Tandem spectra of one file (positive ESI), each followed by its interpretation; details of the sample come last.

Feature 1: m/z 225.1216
183.0340 999
161.1063 787 C10H13N2+
179.1175 514 C10H15N2O+
183.0763 502 C8H11N2O3+
140.0144 342
174.9847 320
154.0310 266
153.1010 264 C8H13N2O+
148.0999 254
119.0597 211 C7H7N2+
184.9684 205
168.0121 195
149.1028 156
112.0203 153
Annotation: Ion formula probably C11H17N2O3+. Retention 145 s.

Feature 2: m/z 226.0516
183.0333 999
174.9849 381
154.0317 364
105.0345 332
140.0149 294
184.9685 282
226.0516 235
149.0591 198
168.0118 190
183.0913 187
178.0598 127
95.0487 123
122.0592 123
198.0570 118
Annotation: Mass differences fit CO to 198.0570. Ranked ion formulas (unconfirmed): C10H12NO3S+, score 0.28. Retention 149 s.

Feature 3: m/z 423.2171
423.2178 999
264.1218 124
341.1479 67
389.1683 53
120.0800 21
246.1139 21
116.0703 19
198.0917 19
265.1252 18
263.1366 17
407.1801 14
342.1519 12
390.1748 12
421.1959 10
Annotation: Small ions: 116.0703 C5H10NO2+. Retention 160 s.

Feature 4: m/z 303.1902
144.1016 999 C7H14NO2+
98.0949 143 C6H12N+
156.1379 111 C9H18NO+
283.1082 107
144.1380 107 C8H18NO+
301.1544 104
145.1039 103
84.0796 93 C5H10N+
215.0605 89
208.0976 87 C11H14NO3+
277.0334 85
217.0736 85
301.2112 84
257.1287 81
Annotation: Ion formula probably C14H27N2O5+. This scan alone may not settle the call. Retention 162 s.

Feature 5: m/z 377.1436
243.0871 999
377.1450 339 C17H21N4O6+ precursor
149.0597 288 C9H9O2+
172.0858 138 C10H10N3+
244.0915 127
216.0755 81 C11H10N3O2+
359.1329 68 C17H19N4O5+
200.0814 65 C11H10N3O+
120.0807 61 C8H10N+
105.0344 41 C7H5O+
159.0921 40
375.1962 40
181.0506 35
198.0663 34
Annotation: [M+H]+ of C17H20N4O6, probably Riboflavin, Cc1cc2nc3c(=O)[nH]c(=O)nc-3n(CC(O)C(O)C(O)CO)c2cc1C. Class: Pteridines and derivatives. Retention 167 s.
Chance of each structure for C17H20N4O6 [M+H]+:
  Riboflavin, Cc1cc2nc3c(=O)[nH]c(=O)nc-3n(CC(O)C(O)C(O)CO)c2cc1C 90%
  not listed 10%

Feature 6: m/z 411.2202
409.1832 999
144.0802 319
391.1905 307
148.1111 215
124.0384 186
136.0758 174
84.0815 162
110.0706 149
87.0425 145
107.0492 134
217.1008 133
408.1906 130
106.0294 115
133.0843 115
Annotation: Small ions: 87.0425 C4H7O2+, 84.0815 C5H10N+. Often a marker: 84.0815 (lysine or pipecolate immonium); isomers are possible. Retention 167 s.

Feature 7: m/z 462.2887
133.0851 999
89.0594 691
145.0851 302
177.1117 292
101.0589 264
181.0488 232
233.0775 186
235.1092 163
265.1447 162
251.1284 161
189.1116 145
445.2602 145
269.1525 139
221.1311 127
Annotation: Mass differences fit NH3 to 445.2602. Small ions: 89.0594 C4H9O2+. Often a marker: 89.0594 (polyethylene glycol unit); isomers are possible. Ranked ion formulas (unconfirmed): C26H40NO6+, score 0.36. Retention 172 s.

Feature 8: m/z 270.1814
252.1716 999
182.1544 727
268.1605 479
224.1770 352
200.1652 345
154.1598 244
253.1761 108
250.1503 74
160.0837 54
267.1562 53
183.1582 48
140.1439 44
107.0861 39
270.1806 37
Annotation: Mass differences fit H2O to 252.1716, CH2O2 to 224.1770. Small ions: 154.1598 C10H20N+. Retention 198 s.

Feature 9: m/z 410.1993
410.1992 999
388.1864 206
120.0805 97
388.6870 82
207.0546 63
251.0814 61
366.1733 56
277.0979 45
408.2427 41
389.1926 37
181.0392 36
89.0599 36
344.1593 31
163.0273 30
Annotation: Small ions: 89.0599 C4H9O2+. Often a marker: 89.0599 (polyethylene glycol unit); isomers are possible. Retention 200 s.

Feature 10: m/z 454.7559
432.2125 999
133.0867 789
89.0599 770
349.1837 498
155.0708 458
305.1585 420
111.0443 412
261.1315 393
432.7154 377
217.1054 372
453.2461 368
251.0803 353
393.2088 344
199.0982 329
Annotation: Small ions: 89.0599 C4H9O2+. Often a marker: 89.0599 (polyethylene glycol unit); isomers are possible. Retention 207 s.

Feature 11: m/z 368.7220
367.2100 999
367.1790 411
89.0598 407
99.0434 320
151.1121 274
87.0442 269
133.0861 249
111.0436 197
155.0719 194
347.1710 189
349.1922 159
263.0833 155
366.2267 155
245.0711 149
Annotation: Small ions: 89.0598 C4H9O2+, 87.0442 C4H7O2+. Often a marker: 89.0598 (polyethylene glycol unit); isomers are possible. Retention 209 s.

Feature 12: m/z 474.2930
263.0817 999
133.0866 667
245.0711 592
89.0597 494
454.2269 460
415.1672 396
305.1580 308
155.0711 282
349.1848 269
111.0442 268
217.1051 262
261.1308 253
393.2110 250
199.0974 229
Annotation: Small ions: 89.0597 C4H9O2+. Often a marker: 89.0597 (polyethylene glycol unit); isomers are possible. Retention 211 s.

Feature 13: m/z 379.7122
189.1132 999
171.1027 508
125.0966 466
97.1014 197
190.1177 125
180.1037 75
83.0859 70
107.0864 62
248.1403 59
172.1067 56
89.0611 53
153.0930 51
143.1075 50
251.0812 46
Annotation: Small ions: 107.0864 C8H11+, 97.1014 C7H13+, 89.0611 C4H9O2+, 83.0859 C6H11+. Retention 211 s.

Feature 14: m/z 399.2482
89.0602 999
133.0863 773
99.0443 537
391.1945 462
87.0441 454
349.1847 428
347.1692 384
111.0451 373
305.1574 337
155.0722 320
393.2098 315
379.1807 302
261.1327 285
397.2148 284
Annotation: Small ions: 89.0602 C4H9O2+, 87.0441 C4H7O2+. Often a marker: 89.0602 (polyethylene glycol unit); isomers are possible. Retention 214 s.

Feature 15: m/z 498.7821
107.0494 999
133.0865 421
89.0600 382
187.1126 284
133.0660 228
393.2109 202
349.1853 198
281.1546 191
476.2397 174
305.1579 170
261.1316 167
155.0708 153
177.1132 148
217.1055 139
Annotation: Small ions: 89.0600 C4H9O2+. Often a marker: 89.0600 (polyethylene glycol unit); isomers are possible. Retention 214 s.

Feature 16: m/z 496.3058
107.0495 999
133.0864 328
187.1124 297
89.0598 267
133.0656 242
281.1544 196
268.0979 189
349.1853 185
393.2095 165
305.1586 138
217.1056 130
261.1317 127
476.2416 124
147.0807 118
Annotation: Small ions: 89.0598 C4H9O2+. Often a marker: 89.0598 (polyethylene glycol unit); isomers are possible. Retention 214 s.

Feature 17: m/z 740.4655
133.0865 999 C6H13O3+
89.0601 502 C4H9O2+
177.1135 469 C8H17O4+
723.4397 219 C32H67O17+
740.4662 209 C32H70NO17+ precursor
498.2041 168 C16H36NO16+
268.0985 125 C16H14NO3+
221.1400 118 C10H21O5+
724.4423 81
134.0903 77
107.0496 77 C7H7O+
498.7066 75
498.2527 73
87.0449 71 C4H7O2+
Annotation: Tentatively HO-PEG16-OH, OCCOCCOCCOCCOCCOCCOCCOCCOCCOCCOCCOCCOCCOCCOCCOCCO (C32H66O17, [M+NH4]+). Class: Organooxygen compounds. Retention 216 s.
Chance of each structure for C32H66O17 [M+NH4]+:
  HO-PEG16-OH, OCCOCCOCCOCCOCCOCCOCCOCCOCCOCCOCCOCCOCCOCCOCCOCCO 67%
  not listed 33%

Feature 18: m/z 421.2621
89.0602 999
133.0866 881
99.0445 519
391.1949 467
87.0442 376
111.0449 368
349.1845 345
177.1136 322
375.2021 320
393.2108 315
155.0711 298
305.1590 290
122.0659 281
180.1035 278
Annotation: Small ions: 89.0602 C4H9O2+, 87.0442 C4H7O2+. Often a marker: 89.0602 (polyethylene glycol unit); isomers are possible. Retention 217 s.

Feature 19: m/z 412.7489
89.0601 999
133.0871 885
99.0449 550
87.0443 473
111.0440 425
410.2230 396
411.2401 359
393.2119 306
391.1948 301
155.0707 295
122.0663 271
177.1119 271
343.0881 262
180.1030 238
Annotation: Small ions: 89.0601 C4H9O2+, 87.0443 C4H7O2+. Often a marker: 89.0601 (polyethylene glycol unit); isomers are possible. Retention 217 s.

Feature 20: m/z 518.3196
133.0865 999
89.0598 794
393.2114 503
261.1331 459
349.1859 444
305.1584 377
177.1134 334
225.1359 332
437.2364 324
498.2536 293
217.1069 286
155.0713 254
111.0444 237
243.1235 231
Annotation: Small ions: 89.0598 C4H9O2+. Often a marker: 89.0598 (polyethylene glycol unit); isomers are possible. Retention 217 s.

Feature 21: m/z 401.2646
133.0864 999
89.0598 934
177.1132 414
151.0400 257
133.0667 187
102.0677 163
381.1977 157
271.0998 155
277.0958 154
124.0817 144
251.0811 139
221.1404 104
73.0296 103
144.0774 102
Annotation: Small ions: 89.0598 C4H9O2+, 73.0296 C3H5O2+. Often a marker: 89.0598 (polyethylene glycol unit); isomers are possible. Retention 219 s.

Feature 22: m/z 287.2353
184.1712 999 C11H22NO+ from *CCCNC(=O)CCCCCCC
127.1128 220 C8H15O+ from *C(=O)CCCCCCC
185.1743 105
109.1015 25
Annotation: [M+H]+ of C15H30N2O3, probably carboxymethyl-dimethyl-[3-(octanoylamino)propyl]azanium, CCCCCCCC(=O)NCCC[N+](C)(C)CC(=O)[O-]. Retention 222 s.
Chance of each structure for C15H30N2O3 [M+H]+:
  carboxymethyl-dimethyl-[3-(octanoylamino)propyl]azanium, CCCCCCCC(=O)NCCC[N+](C)(C)CC(=O)[O-] 82%
  not listed 18%

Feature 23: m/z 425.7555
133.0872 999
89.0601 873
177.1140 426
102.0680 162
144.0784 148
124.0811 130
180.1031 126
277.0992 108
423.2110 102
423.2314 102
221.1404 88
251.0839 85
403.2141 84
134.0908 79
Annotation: Small ions: 89.0601 C4H9O2+. Often a marker: 89.0601 (polyethylene glycol unit); isomers are possible. Retention 222 s.

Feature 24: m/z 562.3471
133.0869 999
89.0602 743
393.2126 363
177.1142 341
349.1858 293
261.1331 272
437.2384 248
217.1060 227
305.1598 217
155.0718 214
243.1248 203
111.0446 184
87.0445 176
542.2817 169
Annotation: Small ions: 89.0602 C4H9O2+, 87.0445 C4H7O2+. Often a marker: 89.0602 (polyethylene glycol unit); isomers are possible. Retention 222 s.

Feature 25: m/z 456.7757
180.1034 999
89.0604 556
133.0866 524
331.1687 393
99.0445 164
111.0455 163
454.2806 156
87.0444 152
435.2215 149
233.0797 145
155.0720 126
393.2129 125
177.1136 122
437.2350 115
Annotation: Small ions: 89.0604 C4H9O2+, 87.0444 C4H7O2+. Often a marker: 89.0604 (polyethylene glycol unit); isomers are possible. Retention 224 s.

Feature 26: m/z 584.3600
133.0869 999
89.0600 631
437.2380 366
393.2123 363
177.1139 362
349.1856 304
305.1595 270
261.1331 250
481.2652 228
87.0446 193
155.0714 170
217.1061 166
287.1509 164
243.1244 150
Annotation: Small ions: 89.0600 C4H9O2+, 87.0446 C4H7O2+. Often a marker: 89.0600 (polyethylene glycol unit); isomers are possible. Ranked ion formulas (unconfirmed): C34H50NO7+, score 0.11. Retention 225 s.

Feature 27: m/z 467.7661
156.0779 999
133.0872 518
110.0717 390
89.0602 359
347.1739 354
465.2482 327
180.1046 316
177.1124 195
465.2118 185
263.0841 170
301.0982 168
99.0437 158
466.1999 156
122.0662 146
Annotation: Small ions: 89.0602 C4H9O2+. Often a marker: 89.0602 (polyethylene glycol unit); isomers are possible. Retention 226 s.

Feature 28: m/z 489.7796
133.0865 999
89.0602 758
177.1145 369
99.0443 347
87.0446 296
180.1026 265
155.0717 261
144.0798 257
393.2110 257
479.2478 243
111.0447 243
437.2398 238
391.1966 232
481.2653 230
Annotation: Small ions: 89.0602 C4H9O2+, 87.0446 C4H7O2+. Often a marker: 89.0602 (polyethylene glycol unit); isomers are possible. Retention 227 s.

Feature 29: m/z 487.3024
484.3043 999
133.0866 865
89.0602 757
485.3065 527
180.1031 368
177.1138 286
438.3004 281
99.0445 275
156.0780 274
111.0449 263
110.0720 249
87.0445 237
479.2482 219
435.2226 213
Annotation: Small ions: 89.0602 C4H9O2+, 87.0445 C4H7O2+. Often a marker: 89.0602 (polyethylene glycol unit); isomers are possible. Retention 227 s.

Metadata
Source: Homo sapiens
MS platform: impact
Method: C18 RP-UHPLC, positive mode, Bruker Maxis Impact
Material: Urine
Study: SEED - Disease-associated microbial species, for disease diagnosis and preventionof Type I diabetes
